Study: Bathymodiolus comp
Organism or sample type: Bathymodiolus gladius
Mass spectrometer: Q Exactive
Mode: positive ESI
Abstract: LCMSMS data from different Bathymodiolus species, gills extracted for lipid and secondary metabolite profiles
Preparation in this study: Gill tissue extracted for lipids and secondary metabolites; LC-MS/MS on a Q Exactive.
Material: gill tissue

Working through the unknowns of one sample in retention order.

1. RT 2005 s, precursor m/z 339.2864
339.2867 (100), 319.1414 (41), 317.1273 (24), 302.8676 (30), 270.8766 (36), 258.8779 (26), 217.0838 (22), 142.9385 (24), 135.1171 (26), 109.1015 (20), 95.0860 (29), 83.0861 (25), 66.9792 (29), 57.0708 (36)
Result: Low-mass fragments fit 135.1171 C10H15+, 109.1015 C8H13+, 95.0860 C7H11+, 83.0861 C6H11+. No confident formula. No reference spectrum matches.

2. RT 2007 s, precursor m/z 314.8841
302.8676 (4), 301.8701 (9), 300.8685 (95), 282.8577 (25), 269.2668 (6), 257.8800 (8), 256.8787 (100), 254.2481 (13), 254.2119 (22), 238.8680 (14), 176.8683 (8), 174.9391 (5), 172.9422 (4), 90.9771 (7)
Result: Reads as inorganic or metal-containing ion. Confidence 0.80.

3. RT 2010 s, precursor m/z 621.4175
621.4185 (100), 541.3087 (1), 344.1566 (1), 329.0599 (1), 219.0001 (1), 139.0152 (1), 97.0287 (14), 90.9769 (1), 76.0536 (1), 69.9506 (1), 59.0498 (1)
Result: [M+Na]+ of C30H62O11; a weak lead is CC(O)COC(C)COC(C)COC(C)COC(C)COCC(C)OCC(C)OCC(C)OCC(C)OCC(C)O or something close to it. This ion alone may not settle the call. Confidence 0.52.
Peaks: 59.0498 C3H7O+; 97.0287 C5H5O2+; 621.4185 C30H62NaO11+ (precursor)

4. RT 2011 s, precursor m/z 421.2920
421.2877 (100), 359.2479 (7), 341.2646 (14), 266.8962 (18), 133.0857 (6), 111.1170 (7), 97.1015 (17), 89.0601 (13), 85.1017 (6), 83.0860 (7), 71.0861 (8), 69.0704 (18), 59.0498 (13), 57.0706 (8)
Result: Low-mass fragments fit 111.1170 C8H15+, 97.1015 C7H13+, 89.0601 C4H9O2+, 85.1017 C6H13+, 83.0860 C6H11+, 71.0861 C5H11+, 69.0704 C5H9+, 59.0498 C3H7O+, 57.0706 C4H9+. Possible markers: 89.0601 (polyethylene glycol unit). No confident formula. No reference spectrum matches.

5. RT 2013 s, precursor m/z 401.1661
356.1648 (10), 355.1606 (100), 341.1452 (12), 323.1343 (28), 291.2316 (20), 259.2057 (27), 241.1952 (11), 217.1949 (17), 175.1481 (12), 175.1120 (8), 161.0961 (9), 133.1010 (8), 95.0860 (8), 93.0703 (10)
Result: Losses from the precursor: C2H4O2 to 341.1452. Low-mass fragments fit 161.0961 C11H13O+, 133.1010 C10H13+, 95.0860 C7H11+, 93.0703 C7H9+. Tentative formulas, best first: C19H30ClN2O3S+ (90% of fragment height). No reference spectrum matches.

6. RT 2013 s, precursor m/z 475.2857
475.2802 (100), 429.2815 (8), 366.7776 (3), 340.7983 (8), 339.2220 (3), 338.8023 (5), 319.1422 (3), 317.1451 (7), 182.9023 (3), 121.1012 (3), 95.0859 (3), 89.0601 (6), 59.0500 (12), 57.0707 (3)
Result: Losses from the precursor: CH2O2 to 429.2815. Low-mass fragments fit 121.1012 C9H13+, 95.0859 C7H11+, 89.0601 C4H9O2+. Possible markers: 89.0601 (polyethylene glycol unit). No confident formula. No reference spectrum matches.

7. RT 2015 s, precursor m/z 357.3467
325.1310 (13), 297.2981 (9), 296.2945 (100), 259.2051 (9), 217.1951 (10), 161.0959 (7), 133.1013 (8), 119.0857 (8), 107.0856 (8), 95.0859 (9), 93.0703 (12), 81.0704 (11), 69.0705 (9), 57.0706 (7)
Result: Tentative composition C21H45N2O2+. This scan alone may not settle the call.

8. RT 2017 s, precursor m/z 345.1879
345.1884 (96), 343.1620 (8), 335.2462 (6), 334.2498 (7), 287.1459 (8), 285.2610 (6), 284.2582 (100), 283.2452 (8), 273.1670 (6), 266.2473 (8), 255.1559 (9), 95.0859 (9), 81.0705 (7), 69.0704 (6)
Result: Low-mass fragments fit 95.0859 C7H11+, 81.0705 C6H9+, 69.0704 C5H9+. No confident formula. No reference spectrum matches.

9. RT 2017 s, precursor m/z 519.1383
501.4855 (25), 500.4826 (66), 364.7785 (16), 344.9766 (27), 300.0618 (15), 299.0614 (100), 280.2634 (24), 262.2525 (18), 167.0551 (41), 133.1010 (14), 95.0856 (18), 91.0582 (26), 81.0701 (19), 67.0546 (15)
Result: Reads as metal adduct ion. Confidence 0.80.

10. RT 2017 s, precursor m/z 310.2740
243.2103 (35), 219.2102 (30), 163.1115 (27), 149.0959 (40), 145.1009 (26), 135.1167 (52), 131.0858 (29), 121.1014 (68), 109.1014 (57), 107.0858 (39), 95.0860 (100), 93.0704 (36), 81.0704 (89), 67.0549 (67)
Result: A weak lead: FA 18:3 methyl ester, C19H32O2, [M+NH4]+. Confidence 0.57.
Peaks: 67.0549 C5H7+; 81.0704 C6H9+; 93.0704 C7H9+; 95.0860 C7H11+; 107.0858 C8H11+; 109.1014 C8H13+; 121.1014 C9H13+ (loss of C10H23NO2); 131.0858 C10H11+ (loss of C9H25NO2); 135.1167 C10H15+ (loss of C9H21NO2); 145.1009 C11H13+ (loss of C8H23NO2); 149.0959 C10H13O+ (loss of C9H23NO); 163.1115 C11H15O+ (loss of C8H21NO)

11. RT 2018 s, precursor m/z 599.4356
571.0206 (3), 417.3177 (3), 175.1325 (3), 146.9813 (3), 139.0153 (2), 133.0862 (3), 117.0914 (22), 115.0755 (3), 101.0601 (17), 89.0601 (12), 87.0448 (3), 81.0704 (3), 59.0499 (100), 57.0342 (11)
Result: [M+H]+ of C30H62O11; a weak lead is CC(O)COC(C)COC(C)COC(C)COC(C)COCC(C)OCC(C)OCC(C)OCC(C)OCC(C)O or something close to it. Likely class: Organooxygen compounds. Confidence 0.52.
Ranked candidates for C30H62O11 [M+H]+: PPG (10), CC(O)COC(C)COC(C)COC(C)COC(C)COC(C)COC(C)COC(C)COC(C)COC(C)CO (30%); CC(O)COC(C)COC(C)COC(C)COC(C)COCC(C)OCC(C)OCC(C)OCC(C)OCC(C)O (13%); none of these (57%)
Peaks: 57.0342 C3H5O+; 59.0499 C3H7O+; 89.0601 C4H9O2+; 101.0601 C5H9O2+; 117.0914 C6H13O2+

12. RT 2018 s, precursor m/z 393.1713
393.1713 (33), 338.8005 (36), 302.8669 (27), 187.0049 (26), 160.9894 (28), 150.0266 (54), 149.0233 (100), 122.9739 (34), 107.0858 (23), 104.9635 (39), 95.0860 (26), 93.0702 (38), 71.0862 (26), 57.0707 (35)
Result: Low-mass fragments fit 149.0233 C8H5O3+, 107.0858 C8H11+, 95.0860 C7H11+, 93.0702 C7H9+, 71.0862 C5H11+. Possible markers: 149.0233 (phthalate). No confident formula. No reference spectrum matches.

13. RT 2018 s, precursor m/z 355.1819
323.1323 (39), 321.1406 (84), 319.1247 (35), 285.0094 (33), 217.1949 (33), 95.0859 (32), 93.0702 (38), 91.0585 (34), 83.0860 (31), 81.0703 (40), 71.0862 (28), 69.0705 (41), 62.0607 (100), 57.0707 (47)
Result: Low-mass fragments fit 95.0859 C7H11+, 93.0702 C7H9+, 83.0860 C6H11+, 81.0703 C6H9+, 71.0862 C5H11+, 69.0705 C5H9+, 62.0607 C2H8NO+. No confident formula. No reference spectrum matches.

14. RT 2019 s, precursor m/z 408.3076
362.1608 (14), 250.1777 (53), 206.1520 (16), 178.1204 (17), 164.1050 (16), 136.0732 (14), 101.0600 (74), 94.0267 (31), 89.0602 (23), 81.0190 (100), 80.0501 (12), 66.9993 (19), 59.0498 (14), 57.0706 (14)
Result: Low-mass fragments fit 101.0600 C5H9O2+, 89.0602 C4H9O2+, 80.0501 C5H6N+, 59.0498 C3H7O+. Possible markers: 89.0602 (polyethylene glycol unit). No confident formula. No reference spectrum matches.

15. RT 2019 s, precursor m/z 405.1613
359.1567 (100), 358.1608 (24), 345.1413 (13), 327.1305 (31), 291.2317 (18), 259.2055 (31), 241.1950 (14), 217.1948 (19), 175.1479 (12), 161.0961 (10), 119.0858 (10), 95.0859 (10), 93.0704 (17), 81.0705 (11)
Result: Losses from the precursor: CH2O2 to 359.1567, C2H4O2 to 345.1413. Low-mass fragments fit 161.0961 C11H13O+, 119.0858 C9H11+, 95.0859 C7H11+, 93.0704 C7H9+, 81.0705 C6H9+. No confident formula. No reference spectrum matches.

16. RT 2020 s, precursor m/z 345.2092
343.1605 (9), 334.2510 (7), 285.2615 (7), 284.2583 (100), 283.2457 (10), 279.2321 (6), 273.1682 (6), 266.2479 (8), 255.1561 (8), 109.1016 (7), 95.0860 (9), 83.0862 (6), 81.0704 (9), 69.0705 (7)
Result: Low-mass fragments fit 109.1016 C8H13+, 95.0860 C7H11+, 83.0862 C6H11+, 81.0704 C6H9+, 69.0705 C5H9+. No confident formula. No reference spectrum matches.

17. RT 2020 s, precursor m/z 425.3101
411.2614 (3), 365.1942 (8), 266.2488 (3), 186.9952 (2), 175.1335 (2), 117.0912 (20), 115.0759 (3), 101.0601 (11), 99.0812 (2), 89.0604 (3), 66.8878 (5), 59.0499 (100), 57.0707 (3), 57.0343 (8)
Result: Likely PPG (7), CC(O)COC(C)COC(C)COC(C)COC(C)COC(C)COC(C)CO (C21H44O8, [M+H]+). Likely class: Organooxygen compounds. Confidence 0.71.
Ranked candidates for C21H44O8 [M+H]+: PPG (7), CC(O)COC(C)COC(C)COC(C)COC(C)COC(C)COC(C)CO (71%); none of these (29%)
Peaks: 57.0343 C3H5O+; 59.0499 C3H7O+; 101.0601 C5H9O2+; 117.0912 C6H13O2+

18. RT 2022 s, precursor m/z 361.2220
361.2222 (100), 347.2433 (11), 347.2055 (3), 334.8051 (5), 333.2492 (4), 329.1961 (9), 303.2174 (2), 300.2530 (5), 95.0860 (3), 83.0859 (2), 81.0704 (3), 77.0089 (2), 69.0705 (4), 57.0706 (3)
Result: Losses from the precursor: CH4O to 329.1961. Low-mass fragments fit 95.0860 C7H11+, 83.0859 C6H11+, 81.0704 C6H9+, 69.0705 C5H9+. No confident formula. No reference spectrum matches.

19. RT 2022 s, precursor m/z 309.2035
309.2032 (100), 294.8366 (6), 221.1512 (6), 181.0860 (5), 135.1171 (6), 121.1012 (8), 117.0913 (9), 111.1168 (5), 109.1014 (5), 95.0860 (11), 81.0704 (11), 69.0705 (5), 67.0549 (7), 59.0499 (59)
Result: C16H30NaO4+; most likely C16H30O4 as [M+Na]+. No structure assigned. Confidence 0.79.
Ranked candidates for C16H30O4 [M+Na]+: 3-butanoyloxydodecanoic acid, CCCCCCCCCC(CC(=O)O)OC(=O)CCC (15%); CCCCCCCCCCC(OC(=O)CCC)C(=O)O (in silico) (3%); none of these (82%)
Peaks: 59.0499 C3H7O+; 67.0549 C5H7+; 69.0705 C5H9+; 81.0704 C6H9+; 95.0860 C7H11+; 109.1014 C8H13+; 111.1168 C8H15+ (loss of C8H15NaO4); 117.0913 C6H13O2+ (loss of C10H17NaO2); 121.1012 C9H13+ (loss of C7H17NaO4); 135.1171 C10H15+ (loss of C6H15NaO4); 221.1512 C12H22NaO2+ (loss of C4H8O2); 309.2032 C16H30NaO4+ (precursor)

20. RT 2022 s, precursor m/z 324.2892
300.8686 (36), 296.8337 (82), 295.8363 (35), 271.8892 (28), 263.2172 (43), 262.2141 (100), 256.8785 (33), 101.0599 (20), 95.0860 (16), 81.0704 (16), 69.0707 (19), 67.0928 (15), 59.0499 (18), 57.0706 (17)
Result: Tentative composition C20H38NO2+.

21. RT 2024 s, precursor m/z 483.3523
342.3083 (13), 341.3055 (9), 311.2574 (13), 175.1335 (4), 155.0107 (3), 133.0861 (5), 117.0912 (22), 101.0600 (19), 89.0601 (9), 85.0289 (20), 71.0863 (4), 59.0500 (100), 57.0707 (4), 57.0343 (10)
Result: [M+H]+ of C24H50O9; probably PPG (8), CC(O)COC(C)COC(C)COC(C)COC(C)COC(C)COC(C)COC(C)CO or a near isomer. Confidence 0.80.
Ranked candidates for C24H50O9 [M+H]+: PPG (8), CC(O)COC(C)COC(C)COC(C)COC(C)COC(C)COC(C)COC(C)CO (21%); CC(O)COC(C)COC(C)COC(C)COCC(C)OCC(C)OCC(C)OCC(C)O (13%); none of these (66%)
Peaks: 57.0343 C3H5O+; 59.0500 C3H7O+; 71.0863 C5H11+; 85.0289 C4H5O2+; 89.0601 C4H9O2+; 101.0600 C5H9O2+; 117.0912 C6H13O2+; 133.0861 C6H13O3+; 341.3055 C21H41O3+ (loss of C3H10O6)

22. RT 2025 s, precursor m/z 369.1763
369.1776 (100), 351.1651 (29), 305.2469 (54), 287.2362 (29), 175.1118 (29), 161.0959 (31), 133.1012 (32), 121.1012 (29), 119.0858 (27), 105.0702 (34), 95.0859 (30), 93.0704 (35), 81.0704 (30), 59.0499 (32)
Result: Low-mass fragments fit 133.1012 C10H13+, 121.1012 C9H13+, 119.0858 C9H11+, 105.0702 C8H9+, 95.0859 C7H11+, 93.0704 C7H9+, 81.0704 C6H9+, 59.0499 C3H7O+. No confident formula. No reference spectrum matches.

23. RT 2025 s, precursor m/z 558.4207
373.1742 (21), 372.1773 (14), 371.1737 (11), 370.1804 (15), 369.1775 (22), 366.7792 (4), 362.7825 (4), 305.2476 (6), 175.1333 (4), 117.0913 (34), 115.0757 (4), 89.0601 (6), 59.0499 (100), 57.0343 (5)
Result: Tentatively PPG (9), CC(O)COC(C)COC(C)COC(C)COC(C)COC(C)COC(C)COC(C)COC(C)CO (C27H56O10, [M+NH4]+). Confidence 0.55.
Ranked candidates for C27H56O10 [M+NH4]+: PPG (9), CC(O)COC(C)COC(C)COC(C)COC(C)COC(C)COC(C)COC(C)COC(C)CO (55%); none of these (45%)
Peaks: 57.0343 C3H5O+; 59.0499 C3H7O+; 89.0601 C4H9O2+; 115.0757 C6H11O2+; 117.0913 C6H13O2+; 305.2476 C20H33O2+

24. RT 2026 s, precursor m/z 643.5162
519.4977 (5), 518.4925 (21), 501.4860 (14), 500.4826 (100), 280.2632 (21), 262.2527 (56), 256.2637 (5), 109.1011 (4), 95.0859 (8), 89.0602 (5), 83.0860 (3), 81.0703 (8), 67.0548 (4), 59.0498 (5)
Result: [M+H]+ of C36H71N2O5P; a weak lead is CCCCCCCCCC=CCCC=CC(O)C(COP(=O)(O)CCN)NC(=O)CCCCCCCCCCCCCCC or something close to it. Likely class: Sphingolipids. Confidence 0.52.
Ranked candidates for C36H71N2O5P [M+H]+: CCCCCCCCCC=CCCC=CC(O)C(COP(=O)(O)CCN)NC(=O)CCCCCCCCCCCCCCC (38%); none of these (62%)
Peaks: 59.0498 C3H7O+; 67.0548 C5H7+; 81.0703 C6H9+; 95.0859 C7H11+; 109.1011 C8H13+; 256.2637 C16H34NO+; 262.2527 C18H32N+; 280.2632 C18H34NO+; 500.4826 C34H62NO+ (loss of C2H10NO4P)

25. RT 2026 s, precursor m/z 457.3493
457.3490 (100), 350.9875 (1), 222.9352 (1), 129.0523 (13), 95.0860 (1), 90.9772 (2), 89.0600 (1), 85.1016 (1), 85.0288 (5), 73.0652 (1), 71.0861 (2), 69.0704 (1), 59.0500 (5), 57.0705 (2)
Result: Tentative composition C24H50NaO6+. This scan alone may not settle the call. Confidence 0.78.
Peaks: 57.0705 C4H9+; 59.0500 C3H7O+; 69.0704 C5H9+; 71.0861 C5H11+; 73.0652 C4H9O+; 85.0288 C4H5O2+; 85.1016 C6H13+; 95.0860 C7H11+; 129.0523 C4H10NaO3+; 457.3490 C24H50NaO6+ (precursor)

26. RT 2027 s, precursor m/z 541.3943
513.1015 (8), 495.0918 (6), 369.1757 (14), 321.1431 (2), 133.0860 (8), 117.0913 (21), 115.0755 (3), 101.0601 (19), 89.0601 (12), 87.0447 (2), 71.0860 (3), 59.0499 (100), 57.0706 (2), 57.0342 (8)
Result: Tentatively PPG (9), CC(O)COC(C)COC(C)COC(C)COC(C)COC(C)COC(C)COC(C)COC(C)CO (C27H56O10, [M+H]+). Likely class: Organooxygen compounds. Confidence 0.61.
Ranked candidates for C27H56O10 [M+H]+: PPG (9), CC(O)COC(C)COC(C)COC(C)COC(C)COC(C)COC(C)COC(C)COC(C)CO (61%); none of these (39%)
Peaks: 57.0342 C3H5O+; 59.0499 C3H7O+; 89.0601 C4H9O2+; 101.0601 C5H9O2+; 117.0913 C6H13O2+; 133.0860 C6H13O3+

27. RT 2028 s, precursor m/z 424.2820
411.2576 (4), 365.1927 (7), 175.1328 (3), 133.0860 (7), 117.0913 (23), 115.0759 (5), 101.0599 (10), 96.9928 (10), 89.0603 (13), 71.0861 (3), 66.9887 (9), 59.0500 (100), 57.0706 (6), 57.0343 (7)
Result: Low-mass fragments fit 133.0860 C6H13O3+, 117.0913 C6H13O2+, 101.0599 C5H9O2+, 89.0603 C4H9O2+, 57.0706 C4H9+. No confident formula. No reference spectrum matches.

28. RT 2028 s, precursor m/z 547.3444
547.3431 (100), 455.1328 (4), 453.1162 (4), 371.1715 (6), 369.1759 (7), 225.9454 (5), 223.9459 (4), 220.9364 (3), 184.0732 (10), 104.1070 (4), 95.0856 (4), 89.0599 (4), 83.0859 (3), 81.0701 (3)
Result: Low-mass fragments fit 104.1070 C5H14NO+, 95.0856 C7H11+, 89.0599 C4H9O2+, 83.0859 C6H11+, 81.0701 C6H9+. Possible markers: 104.1070 (choline), 89.0599 (polyethylene glycol unit). No confident formula. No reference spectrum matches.

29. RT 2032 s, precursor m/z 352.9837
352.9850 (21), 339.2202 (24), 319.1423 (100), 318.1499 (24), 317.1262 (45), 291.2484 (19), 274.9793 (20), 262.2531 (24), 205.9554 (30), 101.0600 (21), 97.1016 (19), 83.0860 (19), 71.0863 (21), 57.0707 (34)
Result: Low-mass fragments fit 101.0600 C5H9O2+, 97.1016 C7H13+, 83.0860 C6H11+. No confident formula. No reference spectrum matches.
